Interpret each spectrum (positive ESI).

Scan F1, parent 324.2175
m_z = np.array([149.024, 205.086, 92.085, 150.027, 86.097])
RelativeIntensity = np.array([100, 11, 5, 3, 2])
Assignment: [M+NH4]+ of C18H26O4; a weak lead is 2-O-(3-methylbutyl) 1-O-pentyl benzene-1,2-dicarboxylate, CCCCCOC(=O)c1ccccc1C(=O)OCCC(C)C or something close to it. Confidence 0.51. It comes off at 12.9 min.
Peak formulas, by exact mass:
- 149.024 = C8H5O3+

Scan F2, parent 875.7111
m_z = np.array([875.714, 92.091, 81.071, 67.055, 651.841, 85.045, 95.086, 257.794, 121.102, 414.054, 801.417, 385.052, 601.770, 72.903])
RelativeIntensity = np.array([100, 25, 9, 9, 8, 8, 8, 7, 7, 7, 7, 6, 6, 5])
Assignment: The ion is C55H96NaO6+. A better scan would help confirm this. It comes off at 12.7 min.

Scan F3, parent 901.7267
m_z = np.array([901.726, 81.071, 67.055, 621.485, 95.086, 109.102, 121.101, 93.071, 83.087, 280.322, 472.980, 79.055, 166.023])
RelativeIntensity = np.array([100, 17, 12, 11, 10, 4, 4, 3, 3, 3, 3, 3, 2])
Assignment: Tentative composition C57H98NaO6+. It comes off at 12.7 min.
Peak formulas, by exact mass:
- 67.055 = C5H7+
- 79.055 = C6H7+
- 81.071 = C6H9+
- 83.087 = C6H11+
- 93.071 = C7H9+
- 95.086 = C7H11+
- 109.102 = C8H13+
- 121.101 = C9H13+
- 901.726 = C57H98NaO6+ precursor

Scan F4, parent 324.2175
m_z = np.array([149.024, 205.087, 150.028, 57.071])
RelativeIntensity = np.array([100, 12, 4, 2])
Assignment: [M+NH4]+ of C18H26O4; a weak lead is 2-O-(3-methylbutyl) 1-O-pentyl benzene-1,2-dicarboxylate, CCCCCOC(=O)c1ccccc1C(=O)OCCC(C)C or something close to it. Confidence 0.51. It comes off at 12.5 min.
Peak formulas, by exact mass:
- 149.024 = C8H5O3+

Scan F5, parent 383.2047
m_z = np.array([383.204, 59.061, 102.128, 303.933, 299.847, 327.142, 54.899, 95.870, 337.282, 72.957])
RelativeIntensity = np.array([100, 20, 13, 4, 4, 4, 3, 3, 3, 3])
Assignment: The ion is C18H32NaO7+. This ion alone may not settle the call. It comes off at 12.5 min.

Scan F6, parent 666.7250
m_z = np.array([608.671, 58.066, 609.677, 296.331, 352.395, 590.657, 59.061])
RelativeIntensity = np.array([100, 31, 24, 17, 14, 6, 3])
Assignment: By mass alone: 58.066 C3H8N+. Candidate ion formulas, none certain: C43H92N3O+ 0.18. It comes off at 11.9 min.

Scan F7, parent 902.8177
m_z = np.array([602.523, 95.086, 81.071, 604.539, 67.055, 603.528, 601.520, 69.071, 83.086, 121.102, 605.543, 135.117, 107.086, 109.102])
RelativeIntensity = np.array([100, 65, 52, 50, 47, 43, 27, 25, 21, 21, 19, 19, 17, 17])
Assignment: The ion is C57H108NO6+. Confidence 1.00. It comes off at 13.2 min.
Peak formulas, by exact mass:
- 67.055 = C5H7+
- 69.071 = C5H9+
- 81.071 = C6H9+
- 83.086 = C6H11+
- 95.086 = C7H11+
- 107.086 = C8H11+
- 109.102 = C8H13+
- 121.102 = C9H13+
- 135.117 = C10H15+
- 601.520 = C39H69O4+

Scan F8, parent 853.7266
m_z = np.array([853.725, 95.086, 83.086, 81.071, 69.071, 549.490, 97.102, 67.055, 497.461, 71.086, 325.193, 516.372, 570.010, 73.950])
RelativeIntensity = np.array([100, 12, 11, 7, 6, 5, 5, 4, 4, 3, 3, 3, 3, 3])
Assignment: Likely formula C53H98O6 ([M+Na]+, ion C53H98NaO6+). Likely class: Glycerolipids. A better scan would help confirm this. Confidence 0.86. It comes off at 13.2 min.
Peak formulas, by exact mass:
- 67.055 = C5H7+
- 69.071 = C5H9+
- 71.086 = C5H11+
- 81.071 = C6H9+
- 83.086 = C6H11+
- 95.086 = C7H11+
- 97.102 = C7H13+
- 497.461 = C31H61O4+
- 853.725 = C53H98NaO6+ precursor

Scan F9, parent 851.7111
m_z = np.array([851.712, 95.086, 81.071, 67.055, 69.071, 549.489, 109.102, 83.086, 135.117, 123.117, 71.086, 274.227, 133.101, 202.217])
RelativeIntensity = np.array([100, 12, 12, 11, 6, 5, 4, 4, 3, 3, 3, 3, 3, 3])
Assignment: Likely formula C53H96O6 ([M+Na]+, ion C53H96NaO6+). Confidence 0.89. It comes off at 12.9 min.
Peak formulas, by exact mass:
- 67.055 = C5H7+
- 69.071 = C5H9+
- 71.086 = C5H11+
- 81.071 = C6H9+
- 83.086 = C6H11+
- 95.086 = C7H11+
- 109.102 = C8H13+
- 123.117 = C9H15+
- 135.117 = C10H15+
- 851.712 = C53H96NaO6+ precursor

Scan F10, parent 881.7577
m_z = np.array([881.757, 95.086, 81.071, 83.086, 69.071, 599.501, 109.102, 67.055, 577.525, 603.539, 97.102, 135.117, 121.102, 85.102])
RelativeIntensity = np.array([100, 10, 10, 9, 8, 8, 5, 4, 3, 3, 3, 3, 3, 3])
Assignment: Likely formula C55H102O6 ([M+Na]+, ion C55H102NaO6+). Likely class: Glycerolipids. Confidence 0.88. It comes off at 13.4 min.
Peak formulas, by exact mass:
- 67.055 = C5H7+
- 69.071 = C5H9+
- 81.071 = C6H9+
- 83.086 = C6H11+
- 85.102 = C6H13+
- 95.086 = C7H11+
- 97.102 = C7H13+
- 109.102 = C8H13+
- 121.102 = C9H13+
- 135.117 = C10H15+
- 603.539 = C39H71O4+
- 881.757 = C55H102NaO6+ precursor

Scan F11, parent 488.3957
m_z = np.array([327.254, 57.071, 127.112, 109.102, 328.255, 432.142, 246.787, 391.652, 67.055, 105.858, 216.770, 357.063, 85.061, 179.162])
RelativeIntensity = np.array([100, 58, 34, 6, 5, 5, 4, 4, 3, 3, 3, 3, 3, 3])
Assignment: Tentative composition C27H54NO6+. It comes off at 13.4 min.
Peak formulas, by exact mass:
- 57.071 = C4H9+
- 109.102 = C8H13+
- 127.112 = C8H15O+
- 327.254 = C19H35O4+

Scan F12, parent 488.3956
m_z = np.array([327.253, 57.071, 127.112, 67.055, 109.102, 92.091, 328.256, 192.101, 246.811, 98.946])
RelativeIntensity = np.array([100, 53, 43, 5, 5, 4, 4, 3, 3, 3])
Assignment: Tentative composition C27H54NO6+. It comes off at 11.9 min.
Peak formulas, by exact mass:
- 57.071 = C4H9+
- 67.055 = C5H7+
- 109.102 = C8H13+
- 127.112 = C8H15O+
- 327.253 = C19H35O4+

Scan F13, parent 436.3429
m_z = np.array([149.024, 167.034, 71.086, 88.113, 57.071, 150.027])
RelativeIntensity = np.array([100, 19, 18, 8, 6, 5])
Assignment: Likely formula C26H42O4 ([M+NH4]+, ion C26H46NO4+). Confidence 0.92. It comes off at 13.2 min.
Possible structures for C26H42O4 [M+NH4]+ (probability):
- 11% Dinonyl phthalate, CCCCCCCCCOC(=O)c1ccccc1C(=O)OCCCCCCCCC
- 5% Octyl decyl phthalate, CCCCCCCCCCOC(=O)c1ccccc1C(=O)OCCCCCCCC
- 4% 1-O-heptyl 2-O-undecyl benzene-1,2-dicarboxylate, CCCCCCCCCCCOC(=O)c1ccccc1C(=O)OCCCCCCC
- 3% bis(2-ethylheptyl) benzene-1,2-dicarboxylate, CCCCCC(CC)COC(=O)c1ccccc1C(=O)OCC(CC)CCCCC
- 77% something else
Peak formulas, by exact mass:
- 57.071 = C4H9+
- 71.086 = C5H11+
- 149.024 = C8H5O3+
- 167.034 = C8H7O4+

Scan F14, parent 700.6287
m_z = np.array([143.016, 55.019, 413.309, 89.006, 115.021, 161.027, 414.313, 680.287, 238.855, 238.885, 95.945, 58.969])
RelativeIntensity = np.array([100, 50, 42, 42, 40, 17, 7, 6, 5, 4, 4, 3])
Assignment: Tentative composition C42H86NO4S+. Confidence 0.58. It comes off at 12.8 min.
Possible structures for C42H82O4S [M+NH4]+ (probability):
- 20% CC(C)CCCCCCCCCCCCCCCOC(=O)CCSCCC(=O)OCCCCCCCCCCCCCCCC(C)C
- 11% octadecyl 3-(3-octadecoxy-3-oxopropyl)sulfanylpropanoate, CCCCCCCCCCCCCCCCCCOC(=O)CCSCCC(=O)OCCCCCCCCCCCCCCCCCC
- 7% CCCCCCCCC(CCCCCCCC)COC(=O)CCSCCC(=O)OCC(CCCCCCCC)CCCCCCCC
- 62% something else
Peak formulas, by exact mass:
- 55.019 = C3H3O+
- 89.006 = C3H5OS+
- 115.021 = C5H7OS+
- 143.016 = C6H7O2S+
- 161.027 = C6H9O3S+

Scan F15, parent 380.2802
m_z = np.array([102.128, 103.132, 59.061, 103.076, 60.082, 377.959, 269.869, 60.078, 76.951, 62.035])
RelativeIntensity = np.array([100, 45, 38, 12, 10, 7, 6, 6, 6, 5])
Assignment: Tentative composition C22H38NO4+. A better scan would help confirm this. Confidence 0.80. It comes off at 12.9 min.
Peak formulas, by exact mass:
- 60.082 = C3H10N+
- 102.128 = C6H16N+
- 103.076 = C5H11O2+

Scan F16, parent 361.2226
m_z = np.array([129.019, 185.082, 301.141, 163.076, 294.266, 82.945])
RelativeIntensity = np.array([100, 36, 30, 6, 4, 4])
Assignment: [M+H]+ of C18H32O7, probably Tributyl citrate, CCCCOC(=O)CC(O)(CC(=O)OCCCC)C(=O)OCCCC. Confidence 0.87. It comes off at 13.6 min.
Possible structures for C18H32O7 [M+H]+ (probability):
- 87% Tributyl citrate, CCCCOC(=O)CC(O)(CC(=O)OCCCC)C(=O)OCCCC
- 4% tris(2-methylpropyl) 2-hydroxypropane-1,2,3-tricarboxylate, CC(C)COC(=O)CC(O)(CC(=O)OCC(C)C)C(=O)OCC(C)C
- 9% something else
Peak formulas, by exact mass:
- 129.019 = C5H5O4+
- 163.076 = C10H11O2+
- 185.082 = C9H13O4+

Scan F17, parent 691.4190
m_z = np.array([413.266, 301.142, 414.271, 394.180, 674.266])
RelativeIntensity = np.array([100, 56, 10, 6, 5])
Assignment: Tentative composition C40H60NaO8+. A better scan would help confirm this. It comes off at 12.3 min.

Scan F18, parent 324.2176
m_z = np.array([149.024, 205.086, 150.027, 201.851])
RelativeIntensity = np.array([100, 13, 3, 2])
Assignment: [M+NH4]+ of C18H26O4; a weak lead is 2-O-(3-methylbutyl) 1-O-pentyl benzene-1,2-dicarboxylate, CCCCCOC(=O)c1ccccc1C(=O)OCCC(C)C or something close to it. Confidence 0.51. It comes off at 11.8 min.
Peak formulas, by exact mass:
- 149.024 = C8H5O3+

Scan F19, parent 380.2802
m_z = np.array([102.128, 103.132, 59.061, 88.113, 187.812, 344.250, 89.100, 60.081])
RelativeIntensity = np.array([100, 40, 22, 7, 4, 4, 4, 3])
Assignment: Tentative composition C22H38NO4+. A better scan would help confirm this. Confidence 0.79. It comes off at 13.4 min.
Peak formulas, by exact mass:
- 88.113 = C5H14N+
- 102.128 = C6H16N+

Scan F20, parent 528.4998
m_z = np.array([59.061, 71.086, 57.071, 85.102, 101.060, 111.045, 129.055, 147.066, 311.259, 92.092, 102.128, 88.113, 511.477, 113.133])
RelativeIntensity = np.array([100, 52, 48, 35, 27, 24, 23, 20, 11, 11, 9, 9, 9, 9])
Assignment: Likely formula C32H62O4 ([M+NH4]+, ion C32H66NO4+). Confidence 0.90. It comes off at 13.2 min.
Possible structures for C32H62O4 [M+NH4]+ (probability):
- 16% bis(11-methyldodecyl) hexanedioate, CC(C)CCCCCCCCCCOC(=O)CCCCC(=O)OCCCCCCCCCCC(C)C
- 12% ditridecyl hexanedioate, CCCCCCCCCCCCCOC(=O)CCCCC(=O)OCCCCCCCCCCCCC
- 72% something else
Peak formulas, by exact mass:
- 57.071 = C4H9+
- 71.086 = C5H11+
- 85.102 = C6H13+
- 101.060 = C5H9O2+
- 111.045 = C6H7O2+
- 113.133 = C8H17+
- 129.055 = C6H9O3+
- 147.066 = C6H11O4+
- 511.477 = C32H63O4+

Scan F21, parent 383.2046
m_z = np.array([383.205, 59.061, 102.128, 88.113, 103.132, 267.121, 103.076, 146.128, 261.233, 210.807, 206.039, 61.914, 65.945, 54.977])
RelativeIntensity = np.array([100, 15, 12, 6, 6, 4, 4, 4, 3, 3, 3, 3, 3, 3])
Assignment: Tentative composition C18H32NaO7+. A better scan would help confirm this. It comes off at 13.7 min.

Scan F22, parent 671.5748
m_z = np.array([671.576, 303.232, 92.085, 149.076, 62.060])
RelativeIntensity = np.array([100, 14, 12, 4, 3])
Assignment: The ion is C45H76NaO2+. A better scan would help confirm this. It comes off at 13.4 min.

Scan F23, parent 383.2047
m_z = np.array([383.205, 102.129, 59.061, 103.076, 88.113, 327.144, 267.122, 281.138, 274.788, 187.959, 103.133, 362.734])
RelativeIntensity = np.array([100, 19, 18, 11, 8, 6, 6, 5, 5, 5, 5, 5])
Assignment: Tentative composition C18H32NaO7+. A better scan would help confirm this. It comes off at 13.2 min.

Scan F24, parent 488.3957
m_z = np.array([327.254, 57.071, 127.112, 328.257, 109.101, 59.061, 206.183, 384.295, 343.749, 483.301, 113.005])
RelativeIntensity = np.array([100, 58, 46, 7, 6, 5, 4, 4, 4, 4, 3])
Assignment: Tentative composition C27H54NO6+. It comes off at 12.4 min.
Peak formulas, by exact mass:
- 57.071 = C4H9+
- 109.101 = C8H13+
- 127.112 = C8H15O+
- 327.254 = C19H35O4+

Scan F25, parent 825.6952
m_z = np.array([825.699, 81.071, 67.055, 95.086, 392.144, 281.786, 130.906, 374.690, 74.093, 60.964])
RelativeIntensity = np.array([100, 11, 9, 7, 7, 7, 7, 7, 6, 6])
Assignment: Tentative composition C48H93N2O8+. It comes off at 12.9 min.

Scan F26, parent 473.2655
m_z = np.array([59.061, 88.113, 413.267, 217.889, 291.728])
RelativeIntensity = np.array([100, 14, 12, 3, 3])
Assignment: By mass alone: 88.113 C5H14N+, 59.061 C2H7N2+. Candidate ion formulas, none certain: C26H37N2O6+ 0.44. It comes off at 13.3 min.

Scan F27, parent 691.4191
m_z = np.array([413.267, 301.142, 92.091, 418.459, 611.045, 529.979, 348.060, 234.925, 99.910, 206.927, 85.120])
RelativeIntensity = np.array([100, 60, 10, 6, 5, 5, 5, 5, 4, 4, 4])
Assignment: Tentative composition C40H60NaO8+. Confidence 0.77. It comes off at 13.7 min.
Peak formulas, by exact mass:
- 301.142 = C16H22NaO4+
- 413.267 = C24H38NaO4+

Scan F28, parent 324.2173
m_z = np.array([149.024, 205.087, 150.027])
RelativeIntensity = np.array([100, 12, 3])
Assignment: [M+NH4]+ of C18H26O4; a weak lead is 2-O-(3-methylbutyl) 1-O-pentyl benzene-1,2-dicarboxylate, CCCCCOC(=O)c1ccccc1C(=O)OCCC(C)C or something close to it. Likely class: Benzene and substituted derivatives. Confidence 0.51. It comes off at 13.7 min.
Peak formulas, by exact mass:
- 149.024 = C8H5O3+

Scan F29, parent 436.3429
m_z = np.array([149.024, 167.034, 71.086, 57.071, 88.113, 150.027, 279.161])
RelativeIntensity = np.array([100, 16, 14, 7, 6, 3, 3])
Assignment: Likely formula C26H42O4 ([M+NH4]+, ion C26H46NO4+). Confidence 0.92. It comes off at 12.4 min.
Possible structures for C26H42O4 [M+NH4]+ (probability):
- 11% Dinonyl phthalate, CCCCCCCCCOC(=O)c1ccccc1C(=O)OCCCCCCCCC
- 5% Octyl decyl phthalate, CCCCCCCCCCOC(=O)c1ccccc1C(=O)OCCCCCCCC
- 4% 1-O-heptyl 2-O-undecyl benzene-1,2-dicarboxylate, CCCCCCCCCCCOC(=O)c1ccccc1C(=O)OCCCCCCC
- 3% bis(2-ethylheptyl) benzene-1,2-dicarboxylate, CCCCCC(CC)COC(=O)c1ccccc1C(=O)OCC(CC)CCCCC
- 77% something else
Peak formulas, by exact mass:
- 57.071 = C4H9+
- 71.086 = C5H11+
- 149.024 = C8H5O3+
- 167.034 = C8H7O4+

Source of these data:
Organism: Homo sapiens
Sample: extract: chloroform/methanol (2:1); method: positive mode (ESI+); material: plasma
Study: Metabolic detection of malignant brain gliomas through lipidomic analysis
Tags: Malignant brain gliomas, Lipidomics
